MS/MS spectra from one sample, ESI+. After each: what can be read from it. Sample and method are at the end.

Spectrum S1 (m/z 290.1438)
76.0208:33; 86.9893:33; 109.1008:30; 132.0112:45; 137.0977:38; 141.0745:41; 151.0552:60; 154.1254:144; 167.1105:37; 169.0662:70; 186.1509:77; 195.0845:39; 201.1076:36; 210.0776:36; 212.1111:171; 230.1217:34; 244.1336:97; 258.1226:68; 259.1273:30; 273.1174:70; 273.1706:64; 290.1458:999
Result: Mass differences fit NH3 to 273.1174, C2H4O2 to 230.1217. By mass alone: 154.1254 C9H16NO+. RT 2.3 min.

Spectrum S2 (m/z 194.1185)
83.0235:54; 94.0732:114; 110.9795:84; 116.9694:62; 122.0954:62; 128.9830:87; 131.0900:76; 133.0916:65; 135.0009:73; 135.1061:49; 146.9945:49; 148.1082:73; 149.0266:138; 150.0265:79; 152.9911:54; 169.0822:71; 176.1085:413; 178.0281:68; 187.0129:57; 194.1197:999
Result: Tentative composition C11H16NO2+. RT 2.3 min.

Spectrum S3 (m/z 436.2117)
116.0012:70; 117.0579:85; 120.0810:77 C8H10N+; 130.0531:184; 162.0246:702 C5H8NO3S+; 175.0795:80 C8H15O2S+; 184.1145:105 C13H14N+; 187.1191:421; 188.1247:157; 225.0993:72 C8H17O7+; 234.1658:100 C10H24N3OS+; 277.0865:80 C10H17N2O5S+; 290.1386:304; 298.1617:72; 306.6954:82; 307.1729:309; 333.0662:97; 361.1795:107 C16H29N2O5S+ (C2H5NO2 lost); 378.9985:75; 390.0274:87; 401.8687:82; 436.2124:999 precursor
Result: C18H34N3O7S+; most likely C18H33N3O7S as [M+H]+. No structure assigned. This scan alone may not settle the call. (p = 0.90). RT 2.1 min.
Possible structures for C18H33N3O7S [M+H]+ (probability): NC(CCC(=O)NC(CSCCCCCCCCO)C(=O)NCC(=O)O)C(=O)O (in silico) (0.12) | CCCCCC(CCO)SCC(NC(=O)CCC(N)C(=O)O)C(=O)NCC(=O)O (in silico) (0.03) | none of these (0.85)

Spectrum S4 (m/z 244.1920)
81.0680:67; 85.0627:74; 95.0875:60 C7H11+; 97.0635:55; 107.0859:62 C8H11+; 117.0685:77; 121.1017:117 C9H13+; 135.1184:65 C10H15+; 163.1493:223 C12H19+ (CH7NO3 lost); 180.1536:53; 180.1767:57 C12H22N+ (CH2O2 + H2O lost); 181.0049:53; 181.1585:110 C12H21O+ (CH5NO2 lost); 182.1533:77 C11H20NO+ (C2H6O2 lost); 186.9740:74; 190.9843:74; 198.1808:69; 199.1764:53; 225.0456:84; 226.1810:999 C13H24NO2+ (H2O lost); 226.2199:110; 227.1834:266
Result: Tentatively N-Undecanoylglycine, CCCCCCCCCCC(=O)NCC(=O)O or a related isomer (C13H25NO3, [M+H]+). (p = 0.51). RT 2.7 min.
Possible structures for C13H25NO3 [M+H]+ (probability): N-Undecanoylglycine, CCCCCCCCCCC(=O)NCC(=O)O (0.51) | none of these (0.49)

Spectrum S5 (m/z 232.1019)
87.0262:23 C4H7S+; 101.0636:13; 104.0536:49 C4H10NS+; 112.0772:17 C6H10NO+; 116.0687:11; 120.0818:13 C8H10N+; 133.0326:109 C5H9O2S+ (C5H9NO lost); 138.0922:68 C8H12NO+ (C2H6O2S lost); 139.0975:24; 142.0907:35; 144.0505:8 C6H10NOS+ (C4H8O2 lost); 144.0842:44 C7H14NS+ (C3H4O3 lost); 146.0643:17 C6H12NOS+ (C4H6O2 lost); 158.0842:14; 180.1529:11; 186.0656:9; 186.0967:61 C9H16NOS+ (CH2O2 lost); 190.0936:135; 205.1404:12; 208.9722:14; 209.0720:10; 232.1021:999 precursor
Result: Tentative composition C10H18NO3S+. (p = 0.77). RT 2.3 min.
Possible structures for C10H17NO3S [M+H]+ (probability): CSCCC(NC(C)=CC(C)=O)C(=O)O (in silico) (0.19) | none of these (0.81)

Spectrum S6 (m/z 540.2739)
143.0888:51 C8H15S+; 151.1167:68; 155.0095:44 C5H3N2O4+; 179.0521:70; 217.1662:51; 221.9656:51; 233.1929:999; 234.1985:138; 235.1987:54; 259.0258:63; 308.0358:80; 308.0948:648; 309.0954:101; 310.0909:79; 311.2663:47; 322.1309:51; 360.2882:61; 461.0207:45; 482.9666:45; 522.2399:49; 538.2543:65; 538.5162:59
Result: C26H42N3O7S+; most likely C26H41N3O7S as [M+H]+. No structure assigned. (p = 0.88). RT 2.7 min.

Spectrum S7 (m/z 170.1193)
83.0838:59; 84.9589:41; 97.1022:45 C7H13+ (C2H3NO2 lost); 102.0542:43 C4H8NO2+ (C5H8 lost); 107.0863:49 C8H11+ (CH5NO2 lost); 124.1060:53; 125.0956:80 C8H13O+ (CH3NO lost); 125.9903:39; 135.0858:207; 141.0760:39; 142.1246:127 C8H16NO+ (CO lost); 143.1064:39 C8H15O2+ (HCN lost); 146.9974:51; 147.1111:64; 152.1074:142 C9H14NO+ (H2O lost); 153.0935:170 C9H13O2+ (NH3 lost); 165.0033:53; 170.1192:999 precursor
Result: Tentative composition C9H16NO2+. (p = 0.75). RT 2.0 min.
Possible structures (probability): 9-amino-9-oxononanoic acid, NC(=O)CCCCCCCC(=O)O as [M+H-H2O]+ (0.10) | 2-ethyl-5-oxocyclohexane-1-carboxamide, CCC1CCC(=O)CC1C(N)=O as [M+H]+ (0.04) | none of these (0.86)

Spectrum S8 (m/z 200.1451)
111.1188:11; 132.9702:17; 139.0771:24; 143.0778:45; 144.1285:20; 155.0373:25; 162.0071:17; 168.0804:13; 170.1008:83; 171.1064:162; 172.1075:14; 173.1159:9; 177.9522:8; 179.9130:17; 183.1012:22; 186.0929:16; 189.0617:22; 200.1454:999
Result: Ion formula C14H18N+; adduct and structure open. This scan alone may not settle the call. RT 2.2 min.

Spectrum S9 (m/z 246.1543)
76.0208:19 C2H6NS+; 80.0346:10; 83.0738:12; 83.0890:14; 86.9892:15 C3H3OS+; 87.0266:50 C4H7S+; 142.1606:76 C9H20N+; 143.1640:32; 156.1741:15 C10H22N+ (C2H2O2S lost); 157.1061:9 C9H17S+ (C3H7NO2 lost); 164.0176:16; 176.0203:10; 198.0270:12; 200.1470:65 C11H22NS+ (CH2O2 lost); 201.1463:13; 204.0196:13; 220.0317:16; 228.2283:12; 229.1292:134 C12H21O2S+ (NH3 lost); 230.1321:10; 231.1252:12; 246.1533:999 precursor
Result: Tentative composition C12H24NO2S+. (p = 0.55). RT 2.7 min.

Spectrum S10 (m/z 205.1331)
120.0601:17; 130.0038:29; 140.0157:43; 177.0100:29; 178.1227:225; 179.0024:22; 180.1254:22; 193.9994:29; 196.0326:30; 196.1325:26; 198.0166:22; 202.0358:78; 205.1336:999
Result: Ion formula C10H18N2NaO+; adduct and structure open. Another ion of the same compound would help confirm this. RT 2.4 min.

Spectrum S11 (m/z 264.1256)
100.0749:67 C5H10NO+; 113.0274:24; 113.0601:521 C6H9O2+; 114.0640:60; 115.0626:18; 119.0525:33; 123.0453:160 C7H7O2+; 129.0669:32; 139.0031:33; 140.0724:21; 147.0461:49 C9H7O2+; 148.1426:21; 160.0787:22; 165.0576:83; 176.1087:96 C11H14NO+ (C3H4O3 lost); 177.1104:36; 195.0685:23; 218.1201:139 C13H16NO2+ (CH2O2 lost); 219.1239:21; 222.1129:31 C12H16NO3+ (C2H2O lost); 248.1488:22; 264.1241:999 precursor
Result: Tentative composition C14H18NO4+. This scan alone may not settle the call. (p = 0.71). RT 2.2 min.

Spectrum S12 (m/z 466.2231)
106.0505:150 C3H8NO3+; 130.0472:205; 139.1144:241 C9H15O+; 140.1157:94; 141.1290:104 C9H17O+; 145.0602:121 C5H9N2O3+; 162.0222:195 C5H8NO3S+; 169.0605:89 C7H9N2O3+; 177.0326:116; 179.0515:179; 186.0871:111 C7H12N3O3+; 233.0594:181; 301.1620:104; 308.0941:999 C10H18N3O6S+; 309.0971:205; 319.1687:319; 341.1652:125; 363.2066:121 C17H31O8+; 416.6751:111; 446.1835:128; 448.2138:314 C19H34N3O7S+ (H2O lost); 466.2262:632 precursor
Result: Tentative composition C19H36N3O8S+. (p = 0.52). RT 2.0 min.
Possible structures for C19H35N3O8S [M+H]+ (probability): CCCCCC(O)C(CCO)SCC(NC(=O)CCC(N)C(=O)O)C(=O)NCC(=O)O (0.32) | none of these (0.68)

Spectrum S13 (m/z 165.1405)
81.0681:65; 82.0651:230 C5H8N+ (C5H9N lost); 83.0698:100; 84.9603:113; 93.0689:106 C7H9+ (C3H8N2 lost); 94.0522:79; 96.0803:319 C6H10N+ (C4H7N lost); 97.0294:124; 101.1059:69; 107.0857:117 C8H11+ (C2H6N2 lost); 111.1188:412 C8H15+ (C2H2N2 lost); 113.9601:55; 121.1008:285 C9H13+ (CH4N2 lost); 133.0551:134; 137.8518:124; 138.1303:999 C9H16N+ (HCN lost); 144.0517:134; 147.0620:55; 147.0914:76; 156.1422:168; 162.0081:247; 165.1388:384 precursor
Result: C10H17N2+; most likely C10H16N2 as [M+H]+. No structure assigned. This scan alone may not settle the call. (p = 0.79). RT 2.9 min.
Possible structures for C10H16N2 [M+H]+ (probability): 2,5-diisocyano-2,5-dimethylhexane, [C-]#[N+]C(C)(C)CCC(C)(C)[N+]#[C-] (0.28) | 1,8-diisocyanooctane, [C-]#[N+]CCCCCCCC[N+]#[C-] (0.12) | 2,2,5,5-tetramethylhexanedinitrile, CC(C)(C#N)CCC(C)(C)C#N (0.09) | 2,5-diisocyano-2,4-dimethylhexane, [C-]#[N+]C(C)C(C)CC(C)(C)[N+]#[C-] (0.04) | none of these (0.47)

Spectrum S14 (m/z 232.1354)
94.0644:258 C6H8N+; 95.0671:74; 107.0922:74; 111.0807:129 C7H11O+; 128.0502:63 C9H6N+; 131.0030:71; 139.0758:999 C8H11O2+ (C6H7N lost); 140.0815:147; 174.9970:74; 188.9507:55; 189.1229:74; 232.1317:276
Result: C14H18NO2+; most likely C14H17NO2 as [M+H]+. No structure assigned. Class: Benzene and substituted derivatives. (p = 0.87). RT 2.7 min.
Possible structures for C14H17NO2 [M+H]+ (probability): 6-ethyl-N-phenyl-3,4-dihydro-2H-pyran-5-carboxamide, CCC1=C(C(=O)Nc2ccccc2)CCCO1 (0.13) | O=C(CC1CCCCC1=O)Nc1ccccc1 (in silico) (0.10) | none of these (0.77)

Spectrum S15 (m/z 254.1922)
84.0808:14 C5H10N+; 123.0819:11; 131.0903:9; 166.0707:14; 167.0805:13; 181.0831:18; 194.1052:9; 195.1084:22; 196.1142:24 C14H14N+ (C4H10 lost); 198.1299:10 C14H16N+ (C4H8 lost); 209.1247:10; 210.1308:38 C15H16N+ (C3H8 lost); 213.0506:12; 222.1843:10; 224.1432:212 C16H18N+ (C2H6 lost); 225.1463:30; 226.1501:12; 228.9439:10; 233.0930:14; 247.7178:10; 252.1601:17; 254.1914:999 precursor
Result: Tentative composition C18H24N+. (p = 0.53). RT 2.6 min.

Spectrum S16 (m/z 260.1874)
84.0841:21; 85.0287:157 C4H5O2+; 99.0802:15 C6H11O+; 103.0415:12 C4H7O3+; 103.0543:13 C8H7+; 117.0951:19; 130.0757:9; 140.0742:10; 144.1066:53; 145.0894:14; 169.0949:11; 184.9952:12; 189.1085:14; 199.9942:12; 201.1151:120 C10H17O4+ (C3H9N lost); 202.1201:33; 205.0497:18; 206.9022:14; 211.0255:15; 241.1082:10; 242.1436:15; 260.1890:999 precursor
Result: Tentative composition C13H26NO4+. (p = 0.88). RT 2.1 min.

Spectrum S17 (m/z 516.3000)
126.0216:472 C2H8NO3S+; 131.0858:94 C10H11+; 145.0915:97; 159.1186:177 C12H15+; 185.1354:212; 231.0648:100 C13H11O4+; 264.1060:109; 270.9380:94; 337.2555:283; 355.2631:143 C24H35O2+; 380.0257:106; 462.2687:492 C26H40NO4S+ (3 H2O lost); 463.2708:220; 466.8571:106; 475.0417:94; 480.2768:999 C26H42NO5S+ (2 H2O lost); 481.2844:238; 482.2838:112; 488.1983:112; 496.2799:106; 498.2934:175 C26H44NO6S+ (H2O lost); 500.2752:100 C25H42NO7S+ (CH4 lost)
Result: [M+H]+ of C26H45NO7S; probably taurohyocholic acid, CC(CCC(=O)NCCS(=O)(=O)O)C1CCC2C3C(O)C(O)C4CC(O)CCC4(C)C3CCC12C or a near isomer. Class: Steroids and steroid derivatives. (p = 0.76). RT 2.4 min.
Possible structures for C26H45NO7S [M+H]+ (probability): taurohyocholic acid, CC(CCC(=O)NCCS(=O)(=O)O)C1CCC2C3C(O)C(O)C4CC(O)CCC4(C)C3CCC12C (0.30) | CC(CCC(=O)NCCS(=O)(=O)O)C1CCC2(O)C3C(O)CC4CC(O)CCC4(C)C3CCC12C (0.15) | CC(CCC(=O)NCCS(=O)(=O)O)C1CCC2C3(O)CCC4CC(O)CCC4(C)C3CC(O)C12C (0.10) | CC(CCC(=O)NCCS(=O)(=O)O)C1CCC2C3C(O)CC4CC(O)CCC4(C)C3(O)CCC12C (0.03) | none of these (0.42)

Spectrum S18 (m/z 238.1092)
107.0840:93; 113.0652:97; 120.0824:752 C8H10N+; 126.0656:150; 164.9754:102; 167.0189:110; 191.0042:106; 191.0292:106; 192.0585:93; 192.1034:999 C11H14NO2+ (CH2O2 lost); 193.1087:181; 195.0625:110; 198.0256:110; 202.9687:115; 221.1638:181; 230.9615:84; 238.1089:314 precursor
Result: [M+H]+ of C12H15NO4; best candidate, uncertain: N-lactoyl-phenylalanine, CC(O)C(=O)NC(Cc1ccccc1)C(=O)O. Class: Carboxylic acids and derivatives. This scan alone may not settle the call. (p = 0.57). RT 2.1 min.
Possible structures for C12H15NO4 [M+H]+ (probability): N-lactoyl-phenylalanine, CC(O)C(=O)NC(Cc1ccccc1)C(=O)O (0.57) | 3-hydroxypropionyl phenylalanine, O=C(CCO)NC(Cc1ccccc1)C(=O)O (0.06) | none of these (0.37)

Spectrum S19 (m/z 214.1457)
84.0483:28; 84.9624:44; 98.0614:25 C5H8NO+; 101.0599:49 C5H9O2+; 107.0895:51; 109.1023:75 C8H13+; 111.0879:34; 123.0813:165 C8H11O+ (C3H9NO2 lost); 125.0584:40; 126.0643:30; 131.0802:32; 149.0973:145 C10H13O+ (CH7NO2 lost); 151.1109:128; 153.0912:45 C9H13O2+ (C2H7NO lost); 162.0119:29; 167.1076:96 C10H15O2+ (CH5NO lost); 168.1402:360 C10H18NO+ (CH2O2 lost); 172.1358:129 C9H18NO2+ (C2H2O lost); 191.1306:28; 193.0096:26; 195.1008:240; 214.1447:999 precursor
Result: Tentative composition C11H20NO3+. (p = 0.85). RT 2.5 min.

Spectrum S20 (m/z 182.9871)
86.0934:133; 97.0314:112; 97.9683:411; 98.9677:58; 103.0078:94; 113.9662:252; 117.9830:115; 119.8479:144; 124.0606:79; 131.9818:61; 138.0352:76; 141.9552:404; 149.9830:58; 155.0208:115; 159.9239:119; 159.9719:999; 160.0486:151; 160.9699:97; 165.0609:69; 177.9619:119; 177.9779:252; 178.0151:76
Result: Likely inorganic or metal-containing ion. (p = 0.80). RT 2.0 min.

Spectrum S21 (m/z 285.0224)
92.0496:76 C6H6N+; 101.9379:12; 108.0165:12; 108.0463:94 C6H6NO+; 109.0487:16; 130.0184:45 C4H5ClN3+; 139.1121:14; 155.9254:12; 156.0131:999 C6H6NO2S+; 156.9956:12; 157.0169:94; 158.0107:36; 169.2050:12; 206.0814:12; 207.1871:14; 230.7735:12; 241.1379:17; 263.0590:17; 265.0895:12; 267.1255:12; 270.1331:14; 285.0227:832 precursor
Result: [M+H]+ of C10H9ClN4O2S; best candidate, uncertain: Sulfachloropyridazine, Nc1ccc(S(=O)(=O)Nc2ccc(Cl)nn2)cc1. Class: Benzene and substituted derivatives. (p = 0.60). RT 2.1 min.
Possible structures for C10H9ClN4O2S [M+H]+ (probability): Sulfachloropyridazine, Nc1ccc(S(=O)(=O)Nc2ccc(Cl)nn2)cc1 (0.60) | Sulfaclozine, Nc1ccc(S(=O)(=O)Nc2cncc(Cl)n2)cc1 (0.04) | none of these (0.36)

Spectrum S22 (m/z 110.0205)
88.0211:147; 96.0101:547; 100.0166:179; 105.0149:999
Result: Likely magnesium adduct ion: MgC2H7O2Na+. This scan alone may not settle the call. (p = 0.80). RT 2.4 min.

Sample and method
Source: Mus musculus
Acquired on: Bruker impact HD (Q-TOF)
This injection: material: fetal brain; time: embryonic day 17.5
Data set: Maternal and fetal metabolites during MIA (mouse) Streptomycin/control E17.5
Keywords: microbiome, fetomaternal, pregnancy, antibiotics
MassIVE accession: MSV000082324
